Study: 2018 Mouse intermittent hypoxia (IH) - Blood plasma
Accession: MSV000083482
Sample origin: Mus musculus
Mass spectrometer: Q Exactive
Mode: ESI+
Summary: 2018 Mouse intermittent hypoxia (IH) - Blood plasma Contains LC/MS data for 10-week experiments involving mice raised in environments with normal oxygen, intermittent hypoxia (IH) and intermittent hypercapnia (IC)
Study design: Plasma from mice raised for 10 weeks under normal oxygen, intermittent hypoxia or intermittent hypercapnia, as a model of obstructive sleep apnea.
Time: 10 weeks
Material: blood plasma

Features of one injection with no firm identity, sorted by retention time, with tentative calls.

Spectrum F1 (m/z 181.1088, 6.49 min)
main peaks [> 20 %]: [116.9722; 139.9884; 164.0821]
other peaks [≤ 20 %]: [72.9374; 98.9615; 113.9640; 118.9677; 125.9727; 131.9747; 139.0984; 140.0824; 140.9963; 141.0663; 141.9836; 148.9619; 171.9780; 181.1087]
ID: Tentative composition C8H13N4O+. This ion alone may not settle the call. Much of the strong signal is not assigned to this ion.

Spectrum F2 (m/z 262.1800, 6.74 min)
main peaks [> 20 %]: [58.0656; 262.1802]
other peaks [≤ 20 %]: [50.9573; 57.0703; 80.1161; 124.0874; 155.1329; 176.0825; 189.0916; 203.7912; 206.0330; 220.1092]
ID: The ion is C16H24NO2+. This scan alone may not settle the call.
Structure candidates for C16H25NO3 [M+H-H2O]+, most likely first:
  0.23 Axomadol, COc1cccc(C2(O)CC(O)CCC2CN(C)C)c1
  0.77 none of these
Assigned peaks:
  262.1802 C16H24NO2+ (precursor)
  189.0916 C12H13O2+ (C4H11N lost)
  58.0656 C3H8N+
  57.0703 C4H9+

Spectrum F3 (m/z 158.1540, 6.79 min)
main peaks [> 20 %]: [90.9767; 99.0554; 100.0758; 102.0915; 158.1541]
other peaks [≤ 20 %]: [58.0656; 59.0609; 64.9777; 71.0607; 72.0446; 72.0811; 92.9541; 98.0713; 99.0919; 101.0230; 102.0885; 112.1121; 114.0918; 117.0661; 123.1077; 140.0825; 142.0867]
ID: Likely formula C9H19NO ([M+H]+, ion C9H20NO+).

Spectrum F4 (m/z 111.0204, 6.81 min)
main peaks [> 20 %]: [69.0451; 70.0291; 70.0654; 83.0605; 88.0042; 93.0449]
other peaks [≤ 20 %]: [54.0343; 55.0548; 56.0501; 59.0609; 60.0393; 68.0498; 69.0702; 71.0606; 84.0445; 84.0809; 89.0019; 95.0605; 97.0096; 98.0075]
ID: Unknown.

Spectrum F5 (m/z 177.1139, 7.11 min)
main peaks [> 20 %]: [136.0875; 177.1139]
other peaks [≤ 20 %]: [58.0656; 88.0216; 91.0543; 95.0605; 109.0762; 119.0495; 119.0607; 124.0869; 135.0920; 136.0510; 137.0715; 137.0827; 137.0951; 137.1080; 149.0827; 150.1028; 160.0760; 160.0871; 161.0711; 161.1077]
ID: Tentative composition C9H13N4+.
Assigned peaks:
  177.1139 C9H13N4+ (precursor)
  160.0871 C9H10N3+ (NH3 lost)
  150.1028 C8H12N3+ (HCN lost)
  149.0827 C7H9N4+ (C2H4 lost)
  137.1080 C8H13N2+ (CN2 lost)
  137.0951 C7H11N3+•
  137.0827 C6H9N4+ (C3H4 lost)
  136.0875 C7H10N3+ (C2H3N lost)
  135.0920 C8H11N2+ (CH2N2 lost)
  124.0869 C6H10N3+ (C3H3N lost)
  119.0607 C7H7N2+ (C2H6N2 lost)
  109.0762 C6H9N2+ (C3H4N2 lost)
  95.0605 C5H7N2+ (C4H6N2 lost)
  91.0543 C7H7+ (C2H6N4 lost)
  58.0656 C3H8N+ (C6H5N3 lost)

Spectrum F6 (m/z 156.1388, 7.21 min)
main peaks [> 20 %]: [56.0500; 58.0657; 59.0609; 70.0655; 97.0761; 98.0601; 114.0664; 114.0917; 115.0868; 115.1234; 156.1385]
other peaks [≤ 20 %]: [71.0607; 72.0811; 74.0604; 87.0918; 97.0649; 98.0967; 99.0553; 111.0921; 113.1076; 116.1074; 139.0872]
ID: Likely formula C9H17NO ([M+H]+, ion C9H18NO+).
Structure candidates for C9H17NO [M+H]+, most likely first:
  0.21 Triacetonamine, CC1(C)CC(=O)CC(C)(C)N1
  0.06 3-methyl-N-(2-methylpropyl)but-2-enamide, CC(C)=CC(=O)NCC(C)C
  0.73 none of these
Assigned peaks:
  156.1385 C9H18NO+ (precursor)
  116.1074 C6H14NO+ (C3H4 lost)
  114.0917 C6H12NO+ (C3H6 lost)
  98.0967 C6H12N+ (C3H6O lost)
  98.0601 C5H8NO+ (C4H10 lost)
  97.0649 C6H9O+ (C3H9N lost)
  74.0604 C3H8NO+ (C6H10 lost)
  72.0811 C4H10N+ (C5H8O lost)
  70.0655 C4H8N+ (C5H10O lost)
  58.0657 C3H8N+ (C6H10O lost)
  56.0500 C3H6N+ (C6H12O lost)

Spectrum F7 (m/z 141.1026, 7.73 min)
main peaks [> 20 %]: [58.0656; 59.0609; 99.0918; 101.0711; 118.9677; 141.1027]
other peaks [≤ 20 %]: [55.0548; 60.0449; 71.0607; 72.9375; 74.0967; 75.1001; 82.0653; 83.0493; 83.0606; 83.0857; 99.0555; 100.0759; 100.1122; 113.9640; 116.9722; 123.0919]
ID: Likely formula C7H12N2O ([M+H]+, ion C7H13N2O+).
Assigned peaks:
  141.1027 C7H13N2O+ (precursor)
  123.0919 C7H11N2+ (H2O lost)
  101.0711 C4H9N2O+ (C3H4 lost)
  100.0759 C5H10NO+ (C2H3N lost)
  99.0918 C5H11N2+ (C2H2O lost)
  99.0555 C4H7N2O+ (C3H6 lost)
  83.0857 C6H11+ (CH2N2O lost)
  83.0606 C4H7N2+ (C3H6O lost)
  83.0493 C5H7O+ (C2H6N2 lost)
  82.0653 C5H8N+ (C2H5NO lost)
  74.0967 C4H12N+ (C3HNO lost)
  71.0607 C3H7N2+ (C4H6O lost)
  60.0449 C2H6NO+ (C5H7N lost)
  59.0609 C2H7N2+ (C5H6O lost)
  58.0656 C3H8N+ (C4H5NO lost)
  55.0548 C4H7+ (C3H6N2O lost)

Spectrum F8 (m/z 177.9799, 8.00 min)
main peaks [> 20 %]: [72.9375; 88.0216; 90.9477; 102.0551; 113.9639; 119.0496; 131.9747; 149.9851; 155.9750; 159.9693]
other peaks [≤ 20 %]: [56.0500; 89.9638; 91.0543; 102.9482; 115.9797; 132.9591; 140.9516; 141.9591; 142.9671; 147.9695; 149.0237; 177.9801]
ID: Likely inorganic or metal-containing ion.
